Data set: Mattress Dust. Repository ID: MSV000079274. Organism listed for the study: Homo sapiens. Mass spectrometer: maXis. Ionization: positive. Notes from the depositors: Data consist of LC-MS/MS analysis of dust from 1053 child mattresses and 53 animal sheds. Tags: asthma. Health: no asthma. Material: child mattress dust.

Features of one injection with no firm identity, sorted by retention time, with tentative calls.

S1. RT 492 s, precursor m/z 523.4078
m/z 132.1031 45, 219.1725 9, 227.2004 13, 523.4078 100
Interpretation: [M+Na]+ of C28H56N2O5; a weak lead is CCCCCCCCC=CCCCCCCCC(=O)OCCN(CCO)CCN(CCO)CCO or something close to it. Likely class: Fatty Acyls. Another ion of the same compound would help confirm this.
Peak formulas, by exact mass: m/z 523.4078 precursor; m/z 227.2004 C14H27O2+; m/z 132.1031 C6H14NO2+

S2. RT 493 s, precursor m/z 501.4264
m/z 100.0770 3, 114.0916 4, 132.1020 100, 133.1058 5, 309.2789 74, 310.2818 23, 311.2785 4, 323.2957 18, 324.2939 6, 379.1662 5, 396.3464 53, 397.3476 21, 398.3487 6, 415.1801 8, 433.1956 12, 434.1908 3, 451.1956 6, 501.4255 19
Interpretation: [M+H]+ of C28H56N2O5; a weak lead is CCCCCCCCC=CCCCCCCCC(=O)OCCN(CCO)CCN(CCO)CCO or something close to it. Likely class: Fatty Acyls.
Peak formulas, by exact mass: m/z 501.4255 precursor; m/z 396.3464 C24H46NO3+ loss of C4H11NO2; m/z 323.2957 C21H39O2+ loss of C7H18N2O3; m/z 309.2789 C20H37O2+ loss of C8H20N2O3; m/z 132.1020 C6H14NO2+
Chance of each structure for C28H56N2O5 [M+H]+: CCCCCCCCC=CCCCCCCCC(=O)OCCN(CCO)CCN(CCO)CCO, p=0.61; other, p=0.39

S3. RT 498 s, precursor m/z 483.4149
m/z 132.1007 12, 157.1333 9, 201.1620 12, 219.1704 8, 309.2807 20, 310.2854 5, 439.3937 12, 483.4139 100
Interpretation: Candidate ion formulas, none certain: C28H55N2O4+ (100% of fragment height). If right, neutral C28H54N2O4, [M+H]+. If C28H55N2O4+: main product ions: 439.3937 C26H51N2O3+, 309.2807 C20H37O2+, 219.1704 C10H23N2O3+, 157.1333 C8H17N2O+, 132.1007 C6H14NO2+.

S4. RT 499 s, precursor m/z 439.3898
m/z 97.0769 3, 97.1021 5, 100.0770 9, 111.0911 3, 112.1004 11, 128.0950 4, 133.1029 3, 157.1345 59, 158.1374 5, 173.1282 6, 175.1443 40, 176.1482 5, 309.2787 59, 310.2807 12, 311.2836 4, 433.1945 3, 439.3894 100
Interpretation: Ion formula probably C26H51N2O3+. Another ion of the same compound would help confirm this.
Peak formulas, by exact mass: m/z 439.3894 precursor; m/z 309.2787 C20H37O2+ loss of C6H14N2O; m/z 175.1443 C8H19N2O2+; m/z 173.1282 C8H17N2O2+; m/z 157.1345 C8H17N2O+; m/z 133.1029 C10H13+; m/z 111.0911 C6H11N2+; m/z 100.0770 C5H10NO+; m/z 97.1021 C7H13+; m/z 97.0769 C5H9N2+
